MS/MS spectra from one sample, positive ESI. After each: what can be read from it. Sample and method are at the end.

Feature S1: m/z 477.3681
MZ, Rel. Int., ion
107.0492, 100, C7H7O+
168.1020, 86, C9H14NO2+
72.0811, 33, C4H10N+
341.2070, 7, 
136.0756, 6, C8H10NO+
177.0214, 6, 
104.1072, 6, C5H14NO+
370.9691, 5, 
72.0775, 5, 
95.0851, 5, C7H11+
85.8835, 5, 
55.0550, 5, C4H7+
115.9224, 4, 
Annotation: Ion formula probably C28H49N2O4+. Elutes at 413 s.

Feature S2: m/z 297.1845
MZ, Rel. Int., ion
297.1848, 100, precursor
251.1794, 74, C19H23+ (loss of CH2O2)
145.1012, 61, C11H13+
95.0856, 54, C7H11+
195.1169, 52, C15H15+
81.0701, 50, C6H9+
279.2315, 44, 
85.1013, 37, C6H13+
113.0961, 33, C7H13O+
133.1011, 26, C10H13+
67.0546, 26, C5H7+
131.0856, 23, C10H11+
149.1323, 23, C11H17+
109.1013, 23, C8H13+
121.1012, 23, C9H13+
107.0856, 22, C8H11+
69.0703, 22, C5H9+
93.0700, 22, C7H9+
236.1554, 21, C18H20+•
261.2205, 20, 
209.1325, 18, C16H17+ (loss of C4H8O2)
123.1168, 15, C9H15+
157.1014, 15, C12H13+
83.0857, 13, C6H11+
279.1742, 13, C20H23O+ (loss of H2O)
135.1169, 12, C10H15+
57.0704, 12, C4H9+
99.0804, 12, C6H11O+
97.1011, 12, C7H13+
139.1117, 11, C9H15O+
147.1167, 11, C11H15+
119.0855, 11, C9H11+
151.1118, 11, C10H15O+
269.1898, 11, C19H25O+ (loss of CO)
71.0859, 11, C5H11+
223.1482, 10, C17H19+ (loss of C3H6O2)
Annotation: Composition C20H25O2+; not identified further. This scan alone may not settle the call. Elutes at 277 s.

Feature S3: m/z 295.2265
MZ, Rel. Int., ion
295.2257, 100, precursor
277.2169, 71, C18H29O2+ (loss of H2O)
67.0546, 51, C5H7+
81.0701, 50, C6H9+
107.0860, 33, C8H11+
93.0703, 30, C7H9+
151.1128, 29, C10H15O+
165.1280, 28, C11H17O+
97.1016, 27, C7H13+
71.0862, 27, C5H11+
95.0494, 27, C6H7O+
95.0859, 27, C7H11+
69.0704, 27, C5H9+
135.1169, 16, C10H15+
83.0861, 16, C6H11+
79.0547, 15, C6H7+
85.1016, 14, C6H13+
99.0808, 13, C6H11O+
125.0968, 11, C8H13O+
133.1015, 11, C10H13+
109.1018, 11, C8H13+
121.1015, 11, C9H13+
57.0705, 10, C4H9+
96.0531, 10, 
119.0858, 10, C9H11+
152.1159, 10, 
137.0971, 10, C9H13O+
139.1117, 9, C9H15O+
97.0653, 8, C6H9O+
55.0549, 8, C4H7+
91.0546, 8, C7H7+
179.1434, 8, C12H19O+
161.1344, 8, 
123.0811, 7, C8H11O+
96.0887, 6, 
64.9260, 6, 
Annotation: Likely formula C18H30O3 ([M+H]+, ion C18H31O3+). Elutes at 417 s.

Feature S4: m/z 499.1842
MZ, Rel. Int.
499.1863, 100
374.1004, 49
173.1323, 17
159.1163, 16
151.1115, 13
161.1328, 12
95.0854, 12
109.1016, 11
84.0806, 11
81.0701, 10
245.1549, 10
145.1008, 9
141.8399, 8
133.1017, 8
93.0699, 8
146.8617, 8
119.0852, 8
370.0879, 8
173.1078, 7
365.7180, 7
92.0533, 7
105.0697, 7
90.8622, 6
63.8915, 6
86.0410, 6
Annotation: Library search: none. Formula: undetermined. By mass alone: 173.1323 C13H17+, 173.1078 C11H13N2+, 161.1328 C12H17+, 159.1163 C12H15+, 151.1115 C10H15O+, 145.1008 C11H13+, 133.1017 C10H13+, 119.0852 C9H11+, 109.1016 C8H13+, 105.0697 C8H9+, 95.0854 C7H11+, 93.0699 C7H9+, 84.0806 C5H10N+, 81.0701 C6H9+. Elutes at 285 s.

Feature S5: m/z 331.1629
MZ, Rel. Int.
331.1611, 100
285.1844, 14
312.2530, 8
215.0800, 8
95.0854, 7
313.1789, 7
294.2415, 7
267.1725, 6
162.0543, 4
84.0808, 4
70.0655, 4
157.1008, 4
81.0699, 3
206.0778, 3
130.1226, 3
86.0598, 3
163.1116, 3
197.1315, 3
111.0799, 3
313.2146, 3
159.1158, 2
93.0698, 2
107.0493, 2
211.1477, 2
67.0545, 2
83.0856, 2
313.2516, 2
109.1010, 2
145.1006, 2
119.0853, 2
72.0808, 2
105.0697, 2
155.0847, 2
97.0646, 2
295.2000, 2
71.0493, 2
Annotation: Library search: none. Formula: undetermined. By mass alone: 163.1116 C11H15O+, 157.1008 C12H13+, 145.1006 C11H13+, 130.1226 C7H16NO+, 119.0853 C9H11+, 109.1010 C8H13+, 107.0493 C7H7O+, 105.0697 C8H9+, 97.0646 C6H9O+, 95.0854 C7H11+, 93.0698 C7H9+, 86.0598 C4H8NO+, 84.0808 C5H10N+, 83.0856 C6H11+, 81.0699 C6H9+, 72.0808 C4H10N+, 71.0493 C4H7O+, 70.0655 C4H8N+, 67.0545 C5H7+. Elutes at 198 s.

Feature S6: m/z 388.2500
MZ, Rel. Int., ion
275.2006, 100, C18H27O2+
371.2225, 78, 
95.0854, 67, C7H11+
121.1011, 66, C9H13+
81.0700, 59, C6H9+
133.1010, 52, C10H13+
135.1167, 50, C10H15+
107.0854, 44, C8H11+
109.1010, 44, C8H13+
119.0856, 43, C9H11+
293.2114, 41, C18H29O3+ (loss of C2H9NOS)
67.0546, 34, C5H7+
257.1898, 33, C18H25O+
353.2492, 32, 
145.1008, 31, C11H13+
159.1167, 31, C12H15+
173.1327, 30, C13H17+
93.0699, 30, C7H9+
157.1013, 30, C12H13+
239.1782, 29, 
131.0858, 19, C10H11+
369.2425, 19, 
149.0963, 18, C10H13O+
171.1166, 17, C13H15+
343.1945, 16, C18H31O4S+ (loss of C2H7N)
388.2515, 15, precursor
161.1326, 15, C12H17+
69.0702, 15, C5H9+
97.1013, 14, C7H13+
307.1707, 13, 
83.0856, 13, C6H11+
353.2121, 12, 
79.0543, 12, C6H7+
163.1120, 12, C11H15O+
105.0702, 12, C8H9+
197.1319, 12, C15H17+
Annotation: Likely formula C20H34O4S ([M+NH4]+, ion C20H38NO4S+). Elutes at 287 s.

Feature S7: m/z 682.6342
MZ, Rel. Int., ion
60.0449, 100, C2H6NO+
262.2533, 64, C18H32N+
280.2635, 57, C18H34NO+
664.6242, 24, C42H82NO4+ (loss of H2O)
95.0857, 19, C7H11+
119.0858, 12, C9H11+
298.2758, 10, 
81.0701, 9, C6H9+
67.0547, 8, C5H7+
83.0857, 7, C6H11+
121.1012, 7, C9H13+
263.2360, 7, C18H31O+
59.0497, 6, C3H7O+
91.0546, 6, C7H7+
57.0704, 6, C4H9+
97.1016, 6, C7H13+
105.0700, 6, C8H9+
91.9094, 5, 
55.0549, 5, C4H7+
444.8922, 5, 
159.7962, 5, 
53.9649, 3, 
Annotation: Likely formula C42H83NO5 ([M+H]+, ion C42H84NO5+). Elutes at 627 s.

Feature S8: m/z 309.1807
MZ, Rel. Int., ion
126.0913, 100, C7H12NO+
291.1699, 48, C16H23N2O3+ (loss of H2O)
83.0856, 40, C6H11+
166.0863, 30, C9H12NO2+
55.0548, 20, C4H7+
81.0701, 12, C6H9+
93.0697, 10, C7H9+
95.0854, 10, C7H11+
291.1959, 10, 
273.1837, 9, 
109.0645, 8, C7H9O+
79.0543, 7, C6H7+
133.1011, 7, C10H13+
99.0803, 6, C6H11O+
67.0546, 6, C5H7+
107.0857, 6, C8H11+
292.1718, 6, 
121.1012, 5, C9H13+
125.0960, 5, C8H13O+
145.1011, 5, C11H13+
105.0698, 5, C8H9+
109.1012, 5, C8H13+
121.0647, 5, C8H9O+
149.0959, 5, C10H13O+
123.0805, 4, C8H11O+
Annotation: Ion formula probably C16H25N2O4+. This spectrum alone may not be enough to confirm it. Elutes at 198 s.

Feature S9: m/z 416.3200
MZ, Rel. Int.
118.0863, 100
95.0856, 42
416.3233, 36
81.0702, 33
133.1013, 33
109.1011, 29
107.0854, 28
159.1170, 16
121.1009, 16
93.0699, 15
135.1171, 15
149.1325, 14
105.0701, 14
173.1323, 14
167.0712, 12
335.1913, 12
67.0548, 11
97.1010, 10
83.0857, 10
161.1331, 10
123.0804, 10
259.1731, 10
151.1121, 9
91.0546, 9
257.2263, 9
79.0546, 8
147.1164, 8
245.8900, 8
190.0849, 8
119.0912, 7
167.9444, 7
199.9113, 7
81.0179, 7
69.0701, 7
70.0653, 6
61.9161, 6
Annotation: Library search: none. Formula candidates: C23H46NO3S+ (score 0.66, explains 92%). If right, neutral C23H45NO3S, [M+H]+. If C23H46NO3S+: fragments: 259.1731 C14H27O2S+, 173.1323 C13H17+, 167.0712 C9H11O3+, 161.1331 C12H17+, 159.1170 C12H15+, 151.1121 C10H15O+, 149.1325 C11H17+, 147.1164 C11H15+, 135.1171 C10H15+, 133.1013 C10H13+, 123.0804 C8H11O+, 121.1009 C9H13+, 118.0863 C5H12NO2+, 109.1011 C8H13+, 107.0854 C8H11+, 105.0701 C8H9+, 97.1010 C7H13+, 95.0856 C7H11+, 93.0699 C7H9+, 91.0546 C7H7+, 83.0857 C6H11+, 81.0702 C6H9+, 79.0546 C6H7+, 70.0653 C4H8N+, 69.0701 C5H9+, 67.0548 C5H7+. Elutes at 296 s.

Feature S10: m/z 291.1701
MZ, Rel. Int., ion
166.0864, 100, C9H12NO2+
135.0804, 19, C9H11O+
273.1847, 16, 
109.0649, 12, C7H9O+
93.0700, 10, C7H9+
131.0856, 9, C10H11+
81.0701, 8, C6H9+
149.0963, 8, C10H13O+
105.0700, 8, C8H9+
217.1586, 7, C15H21O+ (loss of CH2N2O2)
107.0856, 7, C8H11+
145.1010, 6, C11H13+
67.0546, 6, C5H7+
204.1022, 6, C12H14NO2+ (loss of C4H9NO)
79.0544, 6, C6H7+
161.0962, 6, C11H13O+
107.0493, 6, C7H7O+
167.0900, 6, 
57.0341, 5, C3H5O+
121.0653, 5, C8H9O+
119.0861, 5, C9H11+
147.0807, 5, C10H11O+
133.1017, 5, C10H13+
157.1019, 5, C12H13+
95.0859, 4, C7H11+
91.0547, 4, C7H7+
117.0701, 4, C9H9+
83.0860, 4, 
159.1175, 4, 
143.0863, 4, 
97.0650, 3, 
55.0550, 3, 
69.0705, 3, 
175.1127, 3, 
147.1173, 3, 
106.0657, 3, 
Annotation: Ion formula probably C16H23N2O3+. Elutes at 183 s.

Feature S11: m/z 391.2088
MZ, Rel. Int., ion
391.2114, 100, precursor
372.2169, 36, 
81.0701, 24, C6H9+
105.0701, 23, C8H9+
121.1013, 23, C9H13+
95.0857, 23, C7H11+
290.2138, 13, 
109.1010, 11, C8H13+
355.2605, 11, 
135.1172, 10, C10H15+
252.0857, 10, 
107.0858, 9, C8H11+
131.0858, 9, C10H11+
354.2538, 8, 
55.0547, 8, C4H7+
107.0489, 8, C7H7O+
79.0544, 8, C6H7+
373.2028, 8, 
272.2002, 7, 
69.0701, 7, C5H9+
67.0345, 6, 
119.0856, 6, C9H11+
83.0858, 6, C6H11+
99.0811, 6, C6H11O+
91.0541, 6, C7H7+
149.9606, 6, 
201.7794, 5, 
82.0286, 5, 
Annotation: Ion formula probably C20H32NaO6+. Elutes at 249 s.

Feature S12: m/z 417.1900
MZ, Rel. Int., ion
319.2239, 100, C18H32NaO3+ (loss of H2O4S)
195.0985, 55, C9H16NaO3+
335.2205, 35, C18H32NaO4+ (loss of H2O3S)
301.2143, 26, 
353.2306, 23, C18H34NaO5+ (loss of O2S)
317.2095, 12, 
167.0700, 11, C9H11O3+
121.1014, 10, C9H13+
107.0855, 10, C8H11+
83.0857, 9, C6H11+
95.0856, 9, C7H11+
81.0700, 8, C6H9+
132.0654, 7, 
67.0547, 7, C5H7+
84.0811, 7, 
109.1019, 6, C8H13+
128.1308, 6, 
71.0857, 6, C5H11+
381.1361, 6, 
131.0847, 6, C10H11+
105.0349, 6, 
Annotation: Likely formula C18H34O7S ([M+Na]+, ion C18H34NaO7S+). Elutes at 223 s.
Ranked candidates for C18H34O7S [M+Na]+: 8-(3-octyloxiran-2-yl)-8-sulfooctaneperoxoic acid, CCCCCCCCC1OC1C(CCCCCCC(=O)OO)S(=O)(=O)O, p=5% | 8-[3-(1-sulfooctyl)oxiran-2-yl]octaneperoxoic acid, CCCCCCCC(C1OC1CCCCCCCC(=O)OO)S(=O)(=O)O, p=4% | 10-hydroxy-11-(3-pentyloxiran-2-yl)-9-sulfoundecanoic acid, CCCCCC1OC1CC(O)C(CCCCCCCC(=O)O)S(=O)(=O)O, p=3% | CCCCCC(O)C=CC(O)C(CCCCCCCC(=O)O)S(=O)(=O)O (in silico), p=3% | something else, p=85%

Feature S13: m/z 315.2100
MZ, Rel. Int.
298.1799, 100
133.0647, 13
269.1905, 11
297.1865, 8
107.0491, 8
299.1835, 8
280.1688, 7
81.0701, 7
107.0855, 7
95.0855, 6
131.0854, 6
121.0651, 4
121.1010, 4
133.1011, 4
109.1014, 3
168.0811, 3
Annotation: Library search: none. Formula: undetermined. By mass alone: 131.0854 C10H11+, 107.0855 C8H11+, 107.0491 C7H7O+, 95.0855 C7H11+, 81.0701 C6H9+. Elutes at 223 s.

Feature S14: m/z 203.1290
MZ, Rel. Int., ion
203.1295, 100, precursor
121.9663, 22, 
186.1026, 15, C11H12N3+ (loss of NH3)
122.0713, 14, C6H8N3+ (loss of C5H7N)
162.1027, 13, C9H12N3+ (loss of C2H3N)
181.0034, 13, 
111.9685, 9, 
161.1069, 8, C10H13N2+ (loss of CH2N2)
163.0978, 8, C8H11N4+ (loss of C3H4)
121.0759, 8, C7H9N2+ (loss of C4H6N2)
187.0981, 7, C10H11N4+ (loss of CH4)
162.9931, 5, 
161.0823, 5, C8H9N4+ (loss of C3H6)
145.0767, 4, C9H9N2+ (loss of C2H6N2)
163.1105, 4, C9H13N3+•
176.1185, 3, C10H14N3+ (loss of HCN)
162.0904, 3, C8H10N4+•
175.0980, 3, C9H11N4+ (loss of C2H4)
139.9767, 3, 
90.9768, 3, 
163.0860, 2, 
185.1070, 2, 
159.0918, 2, C10H11N2+ (loss of CH4N2)
180.0025, 2, 
161.0951, 2, 
162.1147, 2, 
146.0720, 2, C8H8N3+ (loss of C3H7N)
148.0872, 2, C8H10N3+ (loss of C3H5N)
134.0713, 2, C7H8N3+ (loss of C4H7N)
135.0920, 2, C8H11N2+ (loss of C3H4N2)
190.9986, 2, 
147.0916, 2, C9H11N2+ (loss of C2H4N2)
112.9666, 1, 
129.9792, 1, 
103.9551, 1, 
144.9823, 1, 
Annotation: Ion formula probably C11H15N4+. Elutes at 708 s.

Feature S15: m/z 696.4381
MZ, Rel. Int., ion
89.0597, 100, C4H9O2+
133.0860, 64, C6H13O3+
87.0441, 17, C4H7O2+
177.1119, 13, C8H17O4+
131.0702, 5, C6H11O3+
Annotation: [M+NH4]+ of C30H62O16, probably HO-PEG15-OH, OCCOCCOCCOCCOCCOCCOCCOCCOCCOCCOCCOCCOCCOCCOCCO. Likely class: Organooxygen compounds. Elutes at 192 s.
Ranked candidates for C30H62O16 [M+NH4]+: HO-PEG15-OH, OCCOCCOCCOCCOCCOCCOCCOCCOCCOCCOCCOCCOCCOCCOCCO, p=89% | something else, p=11%

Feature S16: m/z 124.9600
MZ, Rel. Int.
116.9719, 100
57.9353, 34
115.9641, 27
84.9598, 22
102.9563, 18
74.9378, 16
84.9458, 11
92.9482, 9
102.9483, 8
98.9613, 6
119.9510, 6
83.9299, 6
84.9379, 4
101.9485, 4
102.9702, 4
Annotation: Reads as inorganic or metal-containing ion. Elutes at 716 s.

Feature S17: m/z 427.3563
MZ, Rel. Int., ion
149.0963, 100, C10H13O+
151.0755, 57, C9H11O2+
85.0285, 31, C4H5O2+
107.0857, 22, C8H11+
121.1013, 22, C9H13+
109.1012, 22, C8H13+
81.0702, 21, C6H9+
95.0856, 20, C7H11+
191.1069, 18, C12H15O2+
427.3582, 17, precursor
133.1013, 17, C10H13+
93.0699, 14, C7H9+
87.0442, 9, C4H7O2+
147.1164, 8, C11H15+
119.0855, 7, C9H11+
103.0391, 7, 
205.1236, 7, 
135.1171, 7, C10H15+
153.0910, 7, C9H13O2+
177.1633, 7, C13H21+
165.0912, 7, C10H13O2+
145.1014, 7, C11H13+
71.0859, 7, C5H11+
123.1167, 6, C9H15+
201.1637, 6, C15H21+
369.2765, 6, 
85.1013, 6, C6H13+
189.1640, 6, C14H21+
149.1328, 6, C11H17+
161.1324, 6, C12H17+
83.0858, 5, C6H11+
203.1793, 5, C15H23+
105.0698, 5, C8H9+
135.0804, 5, C9H11O+
159.1172, 4, C12H15+
409.3470, 4, C29H45O+ (loss of H2O)
Annotation: Composition C29H47O2+; not identified further. This scan alone may not settle the call. Elutes at 418 s.

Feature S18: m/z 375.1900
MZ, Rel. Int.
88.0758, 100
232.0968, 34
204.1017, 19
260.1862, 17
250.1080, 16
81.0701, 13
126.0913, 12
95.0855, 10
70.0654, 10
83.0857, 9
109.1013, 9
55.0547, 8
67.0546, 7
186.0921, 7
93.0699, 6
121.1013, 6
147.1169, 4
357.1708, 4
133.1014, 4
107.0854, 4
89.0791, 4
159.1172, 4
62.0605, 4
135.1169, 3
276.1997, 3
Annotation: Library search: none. Formula: undetermined. By mass alone: 126.0913 C7H12NO+, 121.1013 C9H13+, 109.1013 C8H13+, 95.0855 C7H11+, 93.0699 C7H9+, 88.0758 C4H10NO+, 83.0857 C6H11+, 81.0701 C6H9+, 70.0654 C4H8N+, 67.0546 C5H7+, 55.0547 C4H7+. Elutes at 238 s.

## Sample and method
Organism: Mus musculus
Mass spectrometer: Q Exactive
Preparation in this study: Stool extracted with methanol-water (1:1); LC-MS/MS on Q Exactive, C18 reverse phase column, positive mode, sulfa drug internal standards.
Sample metadata: material: stool; treatment: MV; strain: C57BL/6N; latitude and longitude as deposited: 42.06 N, 87.67 W; extract: methanol-water (1:1); sleep: ad libitum; time: surgery; method: C18 reverse phase, positive mode, Q Exactive
Study: ONR Primary - Stool
Accession: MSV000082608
